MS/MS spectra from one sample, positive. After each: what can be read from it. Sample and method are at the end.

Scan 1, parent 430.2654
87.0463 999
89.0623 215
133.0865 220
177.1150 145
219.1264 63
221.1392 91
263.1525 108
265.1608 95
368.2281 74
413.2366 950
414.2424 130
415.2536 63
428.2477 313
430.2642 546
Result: Ion formula probably C18H40NO10+. This ion alone may not settle the call. Elutes at 3.1 min.

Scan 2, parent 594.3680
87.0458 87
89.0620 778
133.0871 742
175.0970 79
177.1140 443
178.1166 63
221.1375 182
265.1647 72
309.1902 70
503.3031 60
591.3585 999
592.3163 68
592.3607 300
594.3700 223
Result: Ion formula probably C25H56NO14+. A better scan would help confirm this. Much of the strong signal is not assigned to this ion. Elutes at 3.1 min.

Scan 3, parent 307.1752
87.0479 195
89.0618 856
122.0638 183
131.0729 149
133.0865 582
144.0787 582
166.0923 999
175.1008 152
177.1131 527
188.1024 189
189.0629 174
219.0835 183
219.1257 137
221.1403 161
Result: Formula: undetermined. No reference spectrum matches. Elutes at 3.1 min.

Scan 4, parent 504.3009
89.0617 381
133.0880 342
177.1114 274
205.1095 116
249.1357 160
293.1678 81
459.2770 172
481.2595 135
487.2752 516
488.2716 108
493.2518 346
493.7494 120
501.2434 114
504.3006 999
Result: Ion formula probably C21H46NO12+. A better scan would help confirm this. Elutes at 3.1 min.

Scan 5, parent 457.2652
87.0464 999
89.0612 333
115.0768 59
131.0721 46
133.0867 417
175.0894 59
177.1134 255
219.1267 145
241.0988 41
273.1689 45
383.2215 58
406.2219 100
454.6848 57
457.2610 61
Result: Ion formula probably C20H41O11+. A better scan would help confirm this. Much of the strong signal is not assigned to this ion. Elutes at 3.2 min.

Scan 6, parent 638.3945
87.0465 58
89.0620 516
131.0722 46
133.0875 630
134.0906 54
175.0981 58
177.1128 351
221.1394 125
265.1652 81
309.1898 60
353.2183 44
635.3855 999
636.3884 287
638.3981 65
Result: Ion formula probably C27H60NO15+. Much of the strong signal is not assigned to this ion. Elutes at 3.2 min.

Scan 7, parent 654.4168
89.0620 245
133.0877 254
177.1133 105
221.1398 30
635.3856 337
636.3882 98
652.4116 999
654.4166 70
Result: Ion formula probably C28H62NO15+. The selected precursor is its M+2 isotope peak. Elutes at 3.2 min.

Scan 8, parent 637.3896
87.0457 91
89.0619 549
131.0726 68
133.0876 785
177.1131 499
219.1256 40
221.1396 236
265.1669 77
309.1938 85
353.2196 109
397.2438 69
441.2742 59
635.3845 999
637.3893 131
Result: Ion formula probably C28H59O15+. The selected precursor is its M+2 isotope peak. Elutes at 3.2 min.

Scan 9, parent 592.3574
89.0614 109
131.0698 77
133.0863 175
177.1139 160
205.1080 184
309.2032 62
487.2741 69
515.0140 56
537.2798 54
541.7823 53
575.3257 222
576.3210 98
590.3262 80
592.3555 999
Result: Ion formula probably C25H54NO14+. A better scan would help confirm this. Elutes at 3.3 min.

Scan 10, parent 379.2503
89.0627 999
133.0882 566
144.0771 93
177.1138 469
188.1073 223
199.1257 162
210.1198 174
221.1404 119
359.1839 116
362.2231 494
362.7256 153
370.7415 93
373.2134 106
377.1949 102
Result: Ion formula probably C22H35O5+. A better scan would help confirm this. Much of the strong signal is not assigned to this ion. Elutes at 3.3 min.

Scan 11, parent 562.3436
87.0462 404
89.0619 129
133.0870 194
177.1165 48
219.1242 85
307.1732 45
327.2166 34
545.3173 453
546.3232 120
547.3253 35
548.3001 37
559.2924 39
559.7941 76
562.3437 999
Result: Composition C24H52NO13+; not identified further. A better scan would help confirm this. Elutes at 3.3 min.

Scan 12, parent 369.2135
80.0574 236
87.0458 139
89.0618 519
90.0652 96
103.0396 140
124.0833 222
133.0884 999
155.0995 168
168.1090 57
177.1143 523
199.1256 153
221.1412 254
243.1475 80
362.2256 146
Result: Probably not a sample metabolite as such: magnesium adduct ion, MgC15H36NO5Cl+. Elutes at 3.3 min.

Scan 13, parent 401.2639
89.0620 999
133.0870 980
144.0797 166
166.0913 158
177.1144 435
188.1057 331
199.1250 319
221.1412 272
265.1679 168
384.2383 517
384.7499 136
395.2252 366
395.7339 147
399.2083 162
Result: Ion formula probably C20H37N2O6+. A better scan would help confirm this. Elutes at 3.4 min.

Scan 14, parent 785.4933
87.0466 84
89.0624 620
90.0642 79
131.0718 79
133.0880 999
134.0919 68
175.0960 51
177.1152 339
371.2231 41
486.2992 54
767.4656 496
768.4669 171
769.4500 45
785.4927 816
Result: Ion formula probably C34H74NO18+. The selected precursor is its M+1 isotope peak. Elutes at 3.4 min.

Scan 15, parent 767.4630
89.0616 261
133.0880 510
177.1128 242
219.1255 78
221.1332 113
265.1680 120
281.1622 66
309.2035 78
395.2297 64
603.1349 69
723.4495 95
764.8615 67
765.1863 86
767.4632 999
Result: Ion formula probably C34H71O18+. A better scan would help confirm this. Elutes at 3.4 min.

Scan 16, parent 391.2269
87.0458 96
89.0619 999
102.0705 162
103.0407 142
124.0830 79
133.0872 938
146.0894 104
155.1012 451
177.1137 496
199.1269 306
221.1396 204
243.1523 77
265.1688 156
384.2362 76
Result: Probably not a sample metabolite as such: magnesium adduct ion, MgC14H36N2O7Na+. Elutes at 3.4 min.

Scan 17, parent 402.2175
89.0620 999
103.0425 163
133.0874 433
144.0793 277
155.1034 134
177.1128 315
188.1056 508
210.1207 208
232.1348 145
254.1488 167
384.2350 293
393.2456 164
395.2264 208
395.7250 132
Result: Probably not a sample metabolite as such: magnesium adduct ion, MgC12H34N4O9+. Elutes at 3.4 min.

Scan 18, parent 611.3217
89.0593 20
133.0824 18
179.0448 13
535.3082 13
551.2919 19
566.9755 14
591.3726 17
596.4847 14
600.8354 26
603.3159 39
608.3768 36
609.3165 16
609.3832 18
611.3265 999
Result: Ion formula probably C26H52NaO14+. This ion alone may not settle the call. Elutes at 3.4 min.

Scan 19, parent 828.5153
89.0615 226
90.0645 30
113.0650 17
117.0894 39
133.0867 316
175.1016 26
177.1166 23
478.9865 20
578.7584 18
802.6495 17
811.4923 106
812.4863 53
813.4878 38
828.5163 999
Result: Ion formula probably C36H78NO19+. A better scan would help confirm this. Elutes at 3.4 min.

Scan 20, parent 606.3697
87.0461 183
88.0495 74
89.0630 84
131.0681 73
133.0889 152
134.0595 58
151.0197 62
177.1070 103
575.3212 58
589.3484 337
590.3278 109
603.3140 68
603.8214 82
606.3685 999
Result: Ion formula probably C26H56NO14+. A better scan would help confirm this. Elutes at 3.4 min.

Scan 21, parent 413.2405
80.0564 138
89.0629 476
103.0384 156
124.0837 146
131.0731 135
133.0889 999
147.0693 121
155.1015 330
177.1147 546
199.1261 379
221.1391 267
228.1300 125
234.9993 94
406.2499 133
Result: Probably not a sample metabolite as such: magnesium adduct ion, MgC15H39N3O6S+. Elutes at 3.4 min.

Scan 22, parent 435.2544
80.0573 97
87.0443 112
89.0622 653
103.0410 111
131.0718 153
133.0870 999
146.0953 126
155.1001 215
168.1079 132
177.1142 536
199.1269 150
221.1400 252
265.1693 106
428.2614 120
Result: Fragments with one fitting formula: 146.0953 C10H12N+, 87.0443 C4H7O2+. Formula: undetermined. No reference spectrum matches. Elutes at 3.5 min.

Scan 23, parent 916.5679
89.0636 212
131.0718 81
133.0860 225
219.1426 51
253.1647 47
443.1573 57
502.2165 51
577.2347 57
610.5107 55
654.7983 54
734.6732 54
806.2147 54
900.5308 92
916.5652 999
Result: Ion formula probably C40H86NO21+. Elutes at 3.5 min.

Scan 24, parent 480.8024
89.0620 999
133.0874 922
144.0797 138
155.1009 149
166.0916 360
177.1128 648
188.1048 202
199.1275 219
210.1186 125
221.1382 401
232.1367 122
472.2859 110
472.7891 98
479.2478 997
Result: Fragments with one fitting formula: 144.0797 C10H10N+. Formula: undetermined. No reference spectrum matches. Elutes at 3.5 min.

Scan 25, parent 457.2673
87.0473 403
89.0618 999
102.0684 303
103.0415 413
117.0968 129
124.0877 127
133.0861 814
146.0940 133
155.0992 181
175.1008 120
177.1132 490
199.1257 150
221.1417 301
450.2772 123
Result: Formula: undetermined. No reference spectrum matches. Elutes at 3.5 min.

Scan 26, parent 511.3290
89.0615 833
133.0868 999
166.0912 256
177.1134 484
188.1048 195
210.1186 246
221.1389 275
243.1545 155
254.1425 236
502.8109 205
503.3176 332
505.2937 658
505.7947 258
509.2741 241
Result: Ion formula probably C28H47O8+. A better scan would help confirm this. Much of the strong signal is not assigned to this ion. Elutes at 3.6 min.

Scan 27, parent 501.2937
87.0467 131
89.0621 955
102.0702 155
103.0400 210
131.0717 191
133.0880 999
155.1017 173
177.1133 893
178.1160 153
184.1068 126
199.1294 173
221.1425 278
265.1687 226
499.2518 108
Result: Ion formula probably C22H45O12+. A better scan would help confirm this. Much of the strong signal is not assigned to this ion. Elutes at 3.6 min.

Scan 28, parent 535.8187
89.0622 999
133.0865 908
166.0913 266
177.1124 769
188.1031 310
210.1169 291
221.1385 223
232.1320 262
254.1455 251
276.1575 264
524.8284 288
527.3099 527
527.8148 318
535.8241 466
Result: Formula: undetermined. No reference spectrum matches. Elutes at 3.6 min.

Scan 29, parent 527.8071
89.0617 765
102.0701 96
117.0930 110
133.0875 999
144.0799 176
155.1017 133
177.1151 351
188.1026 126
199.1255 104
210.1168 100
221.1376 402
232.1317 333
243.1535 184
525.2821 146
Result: Fragments with one fitting formula: 144.0799 C10H10N+. Formula: undetermined. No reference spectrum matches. Elutes at 3.6 min.

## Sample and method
Species: Homo sapiens
Mass spectrometer: maXis
Study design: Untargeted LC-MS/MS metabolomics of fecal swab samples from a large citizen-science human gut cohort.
Material: feces
Extract: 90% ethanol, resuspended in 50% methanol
Dataset: AmericanGut3K dataset
Accession: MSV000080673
